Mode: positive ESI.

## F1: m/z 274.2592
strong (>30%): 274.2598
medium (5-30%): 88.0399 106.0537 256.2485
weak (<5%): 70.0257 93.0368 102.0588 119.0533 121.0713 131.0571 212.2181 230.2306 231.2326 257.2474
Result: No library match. Formula: undetermined. Neutral losses: H2O to 256.2485. Elutes at 255 s.

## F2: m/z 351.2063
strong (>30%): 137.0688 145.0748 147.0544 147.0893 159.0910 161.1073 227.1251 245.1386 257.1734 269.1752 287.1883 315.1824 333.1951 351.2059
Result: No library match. Formula: undetermined. Neutral losses: H2O to 333.1951. Low-mass fragments fit 161.1073 C10H13N2+. Elutes at 220 s.

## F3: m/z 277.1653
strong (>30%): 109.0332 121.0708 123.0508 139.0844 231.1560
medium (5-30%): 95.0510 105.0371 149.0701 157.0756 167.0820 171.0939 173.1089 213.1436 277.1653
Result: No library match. Formula: undetermined. Low-mass fragments fit 167.0820 C8H11N2O2+, 157.0756 C10H9N2+. Elutes at 238 s.

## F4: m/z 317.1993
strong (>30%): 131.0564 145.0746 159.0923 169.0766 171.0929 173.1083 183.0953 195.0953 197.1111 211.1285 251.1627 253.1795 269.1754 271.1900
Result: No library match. Formula: undetermined. Elutes at 238 s.

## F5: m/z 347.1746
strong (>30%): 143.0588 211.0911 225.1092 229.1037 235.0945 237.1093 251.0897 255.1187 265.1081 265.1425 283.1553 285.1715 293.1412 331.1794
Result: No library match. Formula: undetermined. Neutral losses: 3 H2O to 293.1412. Elutes at 200 s.

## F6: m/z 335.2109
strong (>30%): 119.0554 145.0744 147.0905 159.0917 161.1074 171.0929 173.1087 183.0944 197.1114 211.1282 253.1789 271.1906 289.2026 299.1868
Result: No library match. Formula: undetermined. Low-mass fragments fit 161.1074 C10H13N2+, 159.0917 C10H11N2+. Elutes at 236 s.

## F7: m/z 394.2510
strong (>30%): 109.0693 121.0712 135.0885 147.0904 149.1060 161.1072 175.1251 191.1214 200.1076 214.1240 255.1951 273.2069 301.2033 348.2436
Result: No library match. Formula: undetermined. Low-mass fragments fit 161.1072 C10H13N2+. Elutes at 254 s.

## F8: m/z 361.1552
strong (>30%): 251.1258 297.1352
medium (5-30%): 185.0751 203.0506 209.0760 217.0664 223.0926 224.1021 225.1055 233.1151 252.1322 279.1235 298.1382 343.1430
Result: C19H22FN2O4+; most likely C19H21FN2O4 as [M+H]+. No structure assigned. A better scan would help confirm this. (p = 0.77). Elutes at 195 s.
Structure candidates for C19H21FN2O4 [M+H]+, most likely first: nadifloxacin, CC1CCc2c(N3CCC(O)CC3)c(F)cc3c(=O)c(C(=O)O)cn1c23: 25% | CC1C(=O)Cc2c(N3CCC(O)CC3)c(F)cc3c2N1C=CC3C(=O)O: 5% | not listed: 70%
Fragment ions: m/z 297.1352 C18H19NO3+• | m/z 223.0926 C16H12F+ | m/z 217.0664 C13H10FO2+ | m/z 209.0760 C15H10F+ | m/z 203.0506 C12H8FO2+ | m/z 185.0751 C13H10F+

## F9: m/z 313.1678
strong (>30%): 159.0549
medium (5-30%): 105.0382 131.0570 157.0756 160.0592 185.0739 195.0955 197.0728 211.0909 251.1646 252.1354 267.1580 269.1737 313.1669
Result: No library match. Tentative formulas, best first: C15H26N2O3P+ (score 0.10, explains 32%). Low-mass fragments fit 157.0756 C10H9N2+. Elutes at 241 s.

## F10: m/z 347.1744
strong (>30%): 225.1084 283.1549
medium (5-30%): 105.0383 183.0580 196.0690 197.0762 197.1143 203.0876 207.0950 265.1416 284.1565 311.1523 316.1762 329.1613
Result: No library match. Formula: undetermined. Neutral losses: 2 H2O to 311.1523. Elutes at 192 s.

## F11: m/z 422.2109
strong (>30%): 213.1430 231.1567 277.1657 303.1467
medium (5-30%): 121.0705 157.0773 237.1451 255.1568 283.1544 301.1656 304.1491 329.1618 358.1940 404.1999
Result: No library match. Formula: undetermined. Neutral losses: H2O to 404.1999, CH2O2 + H2O to 358.1940. Elutes at 202 s.

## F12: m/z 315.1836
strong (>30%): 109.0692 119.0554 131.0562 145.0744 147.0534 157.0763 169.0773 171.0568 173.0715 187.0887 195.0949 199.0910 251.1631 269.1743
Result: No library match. Formula: undetermined. Low-mass fragments fit 157.0763 C10H9N2+. Elutes at 234 s.

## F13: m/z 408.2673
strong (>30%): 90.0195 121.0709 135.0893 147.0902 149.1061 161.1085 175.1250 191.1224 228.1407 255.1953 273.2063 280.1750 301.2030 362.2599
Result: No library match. Formula: undetermined. Neutral losses: CH2O2 to 362.2599. Elutes at 259 s.

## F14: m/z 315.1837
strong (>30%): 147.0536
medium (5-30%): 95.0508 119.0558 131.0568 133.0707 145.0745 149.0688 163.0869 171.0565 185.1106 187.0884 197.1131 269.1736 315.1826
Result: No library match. Formula: undetermined. Elutes at 251 s.

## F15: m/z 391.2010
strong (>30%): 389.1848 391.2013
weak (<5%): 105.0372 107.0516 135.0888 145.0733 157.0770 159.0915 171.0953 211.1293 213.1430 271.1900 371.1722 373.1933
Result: Tentative composition C24H27N2O3+. A better scan would help confirm this. Elutes at 210 s.

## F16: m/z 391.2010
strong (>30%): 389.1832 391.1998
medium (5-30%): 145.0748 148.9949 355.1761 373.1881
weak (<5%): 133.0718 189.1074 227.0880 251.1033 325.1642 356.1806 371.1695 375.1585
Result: Tentative composition C24H27N2O3+. A better scan would help confirm this. Elutes at 197 s.

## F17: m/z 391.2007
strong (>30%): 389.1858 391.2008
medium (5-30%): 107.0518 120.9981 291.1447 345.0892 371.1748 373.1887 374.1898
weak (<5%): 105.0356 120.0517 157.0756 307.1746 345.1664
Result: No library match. Formula: undetermined. Neutral losses: H2O to 373.1887. Low-mass fragments fit 157.0756 C10H9N2+. Elutes at 205 s.

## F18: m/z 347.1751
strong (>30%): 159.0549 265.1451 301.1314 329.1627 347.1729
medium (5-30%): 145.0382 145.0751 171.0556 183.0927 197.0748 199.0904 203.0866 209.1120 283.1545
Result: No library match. Formula: undetermined. Low-mass fragments fit 159.0549 C9H7N2O+. Elutes at 197 s.

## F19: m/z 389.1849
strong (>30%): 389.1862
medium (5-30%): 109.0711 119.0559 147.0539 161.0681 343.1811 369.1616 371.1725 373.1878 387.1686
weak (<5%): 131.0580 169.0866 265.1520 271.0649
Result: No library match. Formula: undetermined. Neutral losses: H2O to 371.1725. Elutes at 201 s.

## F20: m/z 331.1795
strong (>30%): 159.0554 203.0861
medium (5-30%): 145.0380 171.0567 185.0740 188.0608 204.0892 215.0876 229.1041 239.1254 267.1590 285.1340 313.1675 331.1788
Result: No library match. Formula: undetermined. Neutral losses: H2O to 313.1675. Elutes at 241 s.

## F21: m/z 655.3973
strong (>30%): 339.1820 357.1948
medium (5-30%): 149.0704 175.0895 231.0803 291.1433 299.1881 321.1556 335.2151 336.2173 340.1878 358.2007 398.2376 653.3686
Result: Tentative composition C40H56NaO6+. Elutes at 266 s.

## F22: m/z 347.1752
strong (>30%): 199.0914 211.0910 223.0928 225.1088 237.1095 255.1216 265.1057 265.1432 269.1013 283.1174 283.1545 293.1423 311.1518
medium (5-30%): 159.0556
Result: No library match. Formula: undetermined. Neutral losses: 3 H2O to 293.1423. Elutes at 201 s.

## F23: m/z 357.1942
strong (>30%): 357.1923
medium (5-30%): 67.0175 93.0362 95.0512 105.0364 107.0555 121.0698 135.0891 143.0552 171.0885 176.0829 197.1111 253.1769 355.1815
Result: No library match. Formula: undetermined. Low-mass fragments fit 67.0175 C4H3O+. Elutes at 261 s.

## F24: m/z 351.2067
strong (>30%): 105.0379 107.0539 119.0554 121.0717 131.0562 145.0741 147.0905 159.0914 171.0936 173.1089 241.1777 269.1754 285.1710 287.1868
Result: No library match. Formula: undetermined. Low-mass fragments fit 159.0914 C10H11N2+. Elutes at 206 s.

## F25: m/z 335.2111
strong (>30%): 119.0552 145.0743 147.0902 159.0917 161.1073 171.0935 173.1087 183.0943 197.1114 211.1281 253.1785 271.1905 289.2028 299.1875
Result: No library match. Formula: undetermined. Low-mass fragments fit 161.1073 C10H13N2+, 159.0917 C10H11N2+. Elutes at 237 s.

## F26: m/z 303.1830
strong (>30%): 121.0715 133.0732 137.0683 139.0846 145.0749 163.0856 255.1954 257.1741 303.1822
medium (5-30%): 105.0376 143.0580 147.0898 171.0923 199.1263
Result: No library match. Formula: undetermined. Elutes at 275 s.

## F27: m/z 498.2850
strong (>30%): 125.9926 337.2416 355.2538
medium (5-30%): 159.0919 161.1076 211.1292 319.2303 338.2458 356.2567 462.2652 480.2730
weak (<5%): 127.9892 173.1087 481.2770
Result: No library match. Formula: undetermined. Neutral losses: H2O to 480.2730. Low-mass fragments fit 161.1076 C10H13N2+, 159.0919 C10H11N2+. Elutes at 223 s.

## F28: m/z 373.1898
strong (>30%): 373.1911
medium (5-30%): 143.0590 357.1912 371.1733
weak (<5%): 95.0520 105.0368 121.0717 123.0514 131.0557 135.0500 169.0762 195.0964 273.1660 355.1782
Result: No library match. Formula: undetermined. Neutral losses: H2O to 355.1782. Low-mass fragments fit 169.0762 C11H9N2+. Elutes at 232 s.

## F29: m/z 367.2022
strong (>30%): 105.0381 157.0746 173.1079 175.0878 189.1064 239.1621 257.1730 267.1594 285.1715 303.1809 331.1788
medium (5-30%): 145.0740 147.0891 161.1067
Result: Tentative composition C22H27N2O3+. Elutes at 210 s.

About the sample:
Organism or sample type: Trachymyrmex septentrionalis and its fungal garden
MS platform: impact HD
This injection: latitude and longitude as deposited: 39.87 N, 74.53 W; material: fungus garden; extract: dichloromethane:methanol 2:1
Data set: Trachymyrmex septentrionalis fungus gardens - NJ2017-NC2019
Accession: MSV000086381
